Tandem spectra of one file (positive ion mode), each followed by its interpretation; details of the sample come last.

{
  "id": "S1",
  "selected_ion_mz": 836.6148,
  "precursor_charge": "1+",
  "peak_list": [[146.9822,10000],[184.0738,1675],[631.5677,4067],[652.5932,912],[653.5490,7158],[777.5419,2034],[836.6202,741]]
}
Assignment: Ion C46H88NNaO8P+, likely [M+Na]+ of C46H88NO8P; structure open. Class: Glycerophospholipids. This scan alone may not settle the call. Confidence 0.80. It comes off at 22.4 min.
Fragment ions: 146.9822 C2H5NaO4P+; 631.5677 C41H75O4+; 777.5419 C43H79NaO8P+ (C3H9N lost); 836.6202 C46H88NNaO8P+ precursor

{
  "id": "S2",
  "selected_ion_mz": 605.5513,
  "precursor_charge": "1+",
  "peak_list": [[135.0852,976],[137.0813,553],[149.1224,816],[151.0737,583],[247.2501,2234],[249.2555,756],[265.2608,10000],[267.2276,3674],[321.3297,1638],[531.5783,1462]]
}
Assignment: Ion formula C39H73O4+; adduct and structure open. This scan alone may not settle the call. Much of the strong signal is not assigned to this ion. It comes off at 22.5 min.

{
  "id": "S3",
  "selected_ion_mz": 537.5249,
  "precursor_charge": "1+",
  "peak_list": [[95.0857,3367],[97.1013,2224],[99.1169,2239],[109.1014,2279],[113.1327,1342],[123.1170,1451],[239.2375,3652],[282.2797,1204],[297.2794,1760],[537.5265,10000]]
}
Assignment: Ranked ion formulas (unconfirmed): C35H69O3+ 0.79. Top candidate: [M+H]+ of C35H68O3. Under C35H69O3+: fragment formulas: 297.2794 C19H37O2+, 239.2375 C16H31O+, 123.1170 C9H15+, 113.1327 C8H17+, 109.1014 C8H13+, 99.1169 C7H15+, 97.1013 C7H13+, 95.0857 C7H11+. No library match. It comes off at 22.7 min.

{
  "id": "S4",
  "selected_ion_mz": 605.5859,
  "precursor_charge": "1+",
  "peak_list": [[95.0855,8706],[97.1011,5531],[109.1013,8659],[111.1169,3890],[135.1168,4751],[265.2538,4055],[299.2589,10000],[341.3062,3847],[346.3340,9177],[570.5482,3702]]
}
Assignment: Likely inorganic or metal-containing ion. This scan alone may not settle the call. Confidence 0.78. It comes off at 22.8 min.

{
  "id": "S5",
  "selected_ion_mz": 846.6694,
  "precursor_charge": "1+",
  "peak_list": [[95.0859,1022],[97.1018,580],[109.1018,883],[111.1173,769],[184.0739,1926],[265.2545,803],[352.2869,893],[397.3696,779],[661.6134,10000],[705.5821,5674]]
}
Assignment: Fragments with one fitting formula: 111.1173 C8H15+, 109.1018 C8H13+, 97.1018 C7H13+, 95.0859 C7H11+. No confident formula. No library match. It comes off at 22.3 min.

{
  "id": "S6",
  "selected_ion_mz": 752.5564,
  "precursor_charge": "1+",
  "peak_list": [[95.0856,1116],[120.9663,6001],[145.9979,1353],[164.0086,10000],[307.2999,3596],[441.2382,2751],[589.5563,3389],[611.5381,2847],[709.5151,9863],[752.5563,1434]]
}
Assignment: Ion C41H80NNaO7P+, likely [M+Na]+ of C41H80NO7P; structure open. This scan alone may not settle the call. Confidence 0.75. It comes off at 23.2 min.
Fragment ions: 95.0856 C7H11+; 145.9979 C2H6NNaO3P+; 164.0086 C2H8NNaO4P+; 307.2999 C21H39O+; 441.2382 C21H39NaO6P+; 589.5563 C39H73O3+; 611.5381 C39H72NaO3+; 709.5151 C39H75NaO7P+ (C2H5N lost); 752.5563 C41H80NNaO7P+ precursor

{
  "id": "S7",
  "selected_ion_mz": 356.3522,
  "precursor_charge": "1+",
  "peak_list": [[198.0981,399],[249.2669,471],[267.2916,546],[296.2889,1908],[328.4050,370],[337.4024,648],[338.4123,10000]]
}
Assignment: Tentative composition C22H46NO2+. Much of the strong signal is not assigned to this ion. It comes off at 23.2 min.

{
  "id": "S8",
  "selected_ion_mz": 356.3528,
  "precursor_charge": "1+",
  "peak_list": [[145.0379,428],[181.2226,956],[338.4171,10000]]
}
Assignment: Ion formula C22H46NO2+; adduct and structure open. Much of the strong signal is not assigned to this ion. It comes off at 22.7 min.

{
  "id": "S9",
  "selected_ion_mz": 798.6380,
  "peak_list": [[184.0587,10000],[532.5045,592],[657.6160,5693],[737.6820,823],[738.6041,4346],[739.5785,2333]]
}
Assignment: Tentative composition C46H89NO7P+. It comes off at 22.8 min.

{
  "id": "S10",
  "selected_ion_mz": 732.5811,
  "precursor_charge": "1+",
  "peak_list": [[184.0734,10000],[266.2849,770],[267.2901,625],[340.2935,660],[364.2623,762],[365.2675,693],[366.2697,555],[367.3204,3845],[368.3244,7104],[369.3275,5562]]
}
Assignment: Tentative composition C41H81NO7P+. What was isolated is the M+2 isotope of that ion. Confidence 0.51. It comes off at 23.1 min.

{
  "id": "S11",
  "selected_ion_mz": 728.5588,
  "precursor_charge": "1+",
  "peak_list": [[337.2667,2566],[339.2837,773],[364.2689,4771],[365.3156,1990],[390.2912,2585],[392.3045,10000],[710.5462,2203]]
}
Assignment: Tentative composition C41H79NO7P+. Confidence 0.64. It comes off at 22.2 min.

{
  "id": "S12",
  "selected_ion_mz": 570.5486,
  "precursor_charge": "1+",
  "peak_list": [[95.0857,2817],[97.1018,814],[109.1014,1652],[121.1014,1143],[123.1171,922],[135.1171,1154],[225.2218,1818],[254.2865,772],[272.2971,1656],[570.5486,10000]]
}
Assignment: Fragments with one fitting formula: 135.1171 C10H15+, 123.1171 C9H15+, 121.1014 C9H13+, 109.1014 C8H13+, 97.1018 C7H13+, 95.0857 C7H11+. No confident formula. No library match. It comes off at 22.8 min.

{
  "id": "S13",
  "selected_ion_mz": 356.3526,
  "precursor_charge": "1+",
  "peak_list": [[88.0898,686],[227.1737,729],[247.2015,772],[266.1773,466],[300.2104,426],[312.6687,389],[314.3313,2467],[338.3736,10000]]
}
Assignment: Ion formula C22H46NO2+; adduct and structure open. Much of the strong signal is not assigned to this ion. It comes off at 22.9 min.

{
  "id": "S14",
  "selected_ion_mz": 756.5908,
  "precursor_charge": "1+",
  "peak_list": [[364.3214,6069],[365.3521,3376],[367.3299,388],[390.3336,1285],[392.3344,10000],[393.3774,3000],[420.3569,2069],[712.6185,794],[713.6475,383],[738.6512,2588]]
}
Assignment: Tentative composition C43H83NO7P+. This scan alone may not settle the call. It comes off at 23.4 min.

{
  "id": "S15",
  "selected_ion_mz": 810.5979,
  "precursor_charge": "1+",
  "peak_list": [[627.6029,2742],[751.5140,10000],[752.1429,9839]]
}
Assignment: Tentative composition C44H86NNaO8P+. This scan alone may not settle the call. It comes off at 22.3 min.

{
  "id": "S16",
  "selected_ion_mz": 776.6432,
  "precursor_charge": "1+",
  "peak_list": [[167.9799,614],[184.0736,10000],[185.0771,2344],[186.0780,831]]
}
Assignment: Tentatively the lipid PC O-36:1 (C44H88NO7P, [M+H]+). What was isolated is the M+2 isotope of that ion. Confidence 0.69. It comes off at 23.2 min.

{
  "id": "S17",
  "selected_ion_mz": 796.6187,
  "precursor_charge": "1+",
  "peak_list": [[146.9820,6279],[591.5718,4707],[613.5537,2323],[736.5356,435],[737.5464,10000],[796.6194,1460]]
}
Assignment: Tentative composition C44H88NNaO7P+. Class: Glycerophospholipids. Confidence 0.80. It comes off at 23.0 min.
Fragment ions: 146.9820 C2H5NaO4P+; 591.5718 C39H75O3+; 613.5537 C39H74NaO3+; 737.5464 C41H79NaO7P+ (C3H9N lost); 796.6194 C44H88NNaO7P+ precursor

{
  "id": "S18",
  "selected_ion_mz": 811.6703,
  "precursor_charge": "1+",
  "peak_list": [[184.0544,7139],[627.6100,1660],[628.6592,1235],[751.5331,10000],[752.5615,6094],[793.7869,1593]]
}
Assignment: Tentative composition C47H92N2O6P+. This scan alone may not settle the call. Much of the strong signal is not assigned to this ion. It comes off at 22.4 min.

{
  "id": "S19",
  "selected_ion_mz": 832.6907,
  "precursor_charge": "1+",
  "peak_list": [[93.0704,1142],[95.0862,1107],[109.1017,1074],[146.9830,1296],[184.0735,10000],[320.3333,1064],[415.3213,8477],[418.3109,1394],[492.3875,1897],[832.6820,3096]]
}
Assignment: Fragments with one fitting formula: 109.1017 C8H13+, 95.0862 C7H11+, 93.0704 C7H9+. No confident formula. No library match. It comes off at 23.0 min.

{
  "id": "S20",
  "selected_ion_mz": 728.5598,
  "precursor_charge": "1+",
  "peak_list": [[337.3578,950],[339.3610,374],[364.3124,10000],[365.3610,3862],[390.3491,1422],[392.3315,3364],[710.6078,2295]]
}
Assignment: Tentative composition C41H79NO7P+. Class: Glycerophospholipids. This scan alone may not settle the call. Confidence 0.75. It comes off at 22.4 min.
Fragment ions: 392.3315 C28H42N+

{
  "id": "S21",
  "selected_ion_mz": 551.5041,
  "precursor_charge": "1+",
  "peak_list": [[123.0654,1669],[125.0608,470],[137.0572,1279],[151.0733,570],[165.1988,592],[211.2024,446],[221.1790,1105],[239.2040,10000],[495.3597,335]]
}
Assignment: Ion formula C35H67O4+; adduct and structure open. This scan alone may not settle the call. Much of the strong signal is not assigned to this ion. It comes off at 23.4 min.

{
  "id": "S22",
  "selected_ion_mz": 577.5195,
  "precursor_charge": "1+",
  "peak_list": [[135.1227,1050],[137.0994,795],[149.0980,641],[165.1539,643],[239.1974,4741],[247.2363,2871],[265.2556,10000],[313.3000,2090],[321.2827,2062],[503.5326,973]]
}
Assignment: Tentative composition C37H69O4+. This scan alone may not settle the call. Much of the strong signal is not assigned to this ion. It comes off at 23.4 min.

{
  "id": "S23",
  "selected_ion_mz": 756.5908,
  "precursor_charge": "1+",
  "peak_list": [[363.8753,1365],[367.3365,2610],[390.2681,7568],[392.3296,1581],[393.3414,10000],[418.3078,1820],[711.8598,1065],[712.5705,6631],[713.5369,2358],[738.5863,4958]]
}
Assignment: Tentative composition C43H83NO7P+. It comes off at 23.3 min.

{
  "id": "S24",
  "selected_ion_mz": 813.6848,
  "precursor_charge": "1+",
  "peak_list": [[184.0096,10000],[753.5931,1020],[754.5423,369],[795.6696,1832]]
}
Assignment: Tentative composition C47H94N2O6P+. This scan alone may not settle the call. Much of the strong signal is not assigned to this ion. It comes off at 23.5 min.

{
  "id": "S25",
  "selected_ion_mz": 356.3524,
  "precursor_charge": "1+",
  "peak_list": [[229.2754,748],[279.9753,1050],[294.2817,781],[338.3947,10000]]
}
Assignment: Ion formula C22H46NO2+; adduct and structure open. Much of the strong signal is not assigned to this ion. It comes off at 23.1 min.

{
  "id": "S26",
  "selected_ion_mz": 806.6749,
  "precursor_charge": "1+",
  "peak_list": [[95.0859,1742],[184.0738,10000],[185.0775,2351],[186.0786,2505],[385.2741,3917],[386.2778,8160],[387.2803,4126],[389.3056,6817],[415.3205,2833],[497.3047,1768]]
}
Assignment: Fragments with one fitting formula: 95.0859 C7H11+. No confident formula. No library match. It comes off at 22.9 min.

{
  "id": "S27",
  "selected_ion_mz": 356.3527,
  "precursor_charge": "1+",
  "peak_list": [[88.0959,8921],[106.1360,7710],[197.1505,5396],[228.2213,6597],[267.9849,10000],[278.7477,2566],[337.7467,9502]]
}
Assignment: Ion formula C22H46NO2+; adduct and structure open. Much of the strong signal is not assigned to this ion. It comes off at 22.4 min.

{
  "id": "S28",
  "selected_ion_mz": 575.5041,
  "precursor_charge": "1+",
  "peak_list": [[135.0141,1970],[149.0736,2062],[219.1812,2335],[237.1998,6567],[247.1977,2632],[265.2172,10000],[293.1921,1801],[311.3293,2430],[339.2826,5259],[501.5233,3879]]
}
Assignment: Tentative composition C37H67O4+. Much of the strong signal is not assigned to this ion. It comes off at 22.4 min.

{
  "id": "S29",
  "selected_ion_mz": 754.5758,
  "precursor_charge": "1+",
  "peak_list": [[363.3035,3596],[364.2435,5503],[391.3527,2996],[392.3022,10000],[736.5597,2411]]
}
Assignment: Tentative composition C43H81NO7P+. This scan alone may not settle the call. It comes off at 22.7 min.

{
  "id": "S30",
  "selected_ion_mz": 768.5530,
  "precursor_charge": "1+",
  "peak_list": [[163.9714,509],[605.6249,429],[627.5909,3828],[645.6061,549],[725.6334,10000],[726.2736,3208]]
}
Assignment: Tentative composition C41H80NNaO8P+. This scan alone may not settle the call. Much of the strong signal is not assigned to this ion. It comes off at 22.5 min.

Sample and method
Sample origin: Homo sapiens
MS platform: LTQ Orbitrap Velos
Study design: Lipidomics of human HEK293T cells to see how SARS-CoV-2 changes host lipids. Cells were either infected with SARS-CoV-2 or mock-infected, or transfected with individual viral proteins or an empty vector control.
Sample: material: cells; strain: HEK293T; treatment: viral protein orf9b plasmid; time: 48 h
Dataset: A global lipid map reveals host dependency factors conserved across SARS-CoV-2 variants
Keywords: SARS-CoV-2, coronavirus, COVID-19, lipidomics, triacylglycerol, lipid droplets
